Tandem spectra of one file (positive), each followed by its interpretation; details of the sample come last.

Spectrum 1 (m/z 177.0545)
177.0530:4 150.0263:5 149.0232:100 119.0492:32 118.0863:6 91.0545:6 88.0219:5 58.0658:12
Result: Likely Monoethyl phthalate, CCOC(=O)c1ccccc1C(=O)O (C10H10O4, [M+H-H2O]+). Observed at 315 s.
Peak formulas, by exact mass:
- 91.0545 C7H7+ (loss of C3H2O3)
- 119.0492 C8H7O+ (loss of C2H2O2)
- 149.0232 C8H5O3+ (loss of C2H4)
- 177.0530 C10H9O3+ precursor
Chance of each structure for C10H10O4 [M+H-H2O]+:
- Monoethyl phthalate, CCOC(=O)c1ccccc1C(=O)O (73%)
- other (27%)

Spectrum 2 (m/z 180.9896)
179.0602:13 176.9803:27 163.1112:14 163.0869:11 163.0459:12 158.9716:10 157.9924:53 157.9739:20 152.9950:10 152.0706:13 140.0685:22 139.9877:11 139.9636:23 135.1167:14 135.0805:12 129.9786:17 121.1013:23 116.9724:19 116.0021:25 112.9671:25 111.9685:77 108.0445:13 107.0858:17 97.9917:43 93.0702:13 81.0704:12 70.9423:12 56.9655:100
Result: Probably not a sample metabolite as such: calcium adduct ion, CaC3H6N2O3Na+. Observed at 315 s.

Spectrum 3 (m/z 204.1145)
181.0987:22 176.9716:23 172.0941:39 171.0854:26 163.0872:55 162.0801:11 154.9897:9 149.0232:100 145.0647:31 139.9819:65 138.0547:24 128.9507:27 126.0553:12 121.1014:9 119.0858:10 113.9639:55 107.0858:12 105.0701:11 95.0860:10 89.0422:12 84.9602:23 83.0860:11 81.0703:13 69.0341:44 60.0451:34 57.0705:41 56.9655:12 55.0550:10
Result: Fragments with one fitting formula: 121.1014 C9H13+, 119.0858 C9H11+, 107.0858 C8H11+, 105.0701 C8H9+, 95.0860 C7H11+, 83.0860 C6H11+, 81.0703 C6H9+, 69.0341 C4H5O+, 60.0451 C2H6NO+, 57.0705 C4H9+, 55.0550 C4H7+. No formula scored well. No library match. Observed at 315 s.

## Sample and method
Acquired on: Q Exactive
Method: C18 positive ESI Q Exactive Plus
Run type: standard
Data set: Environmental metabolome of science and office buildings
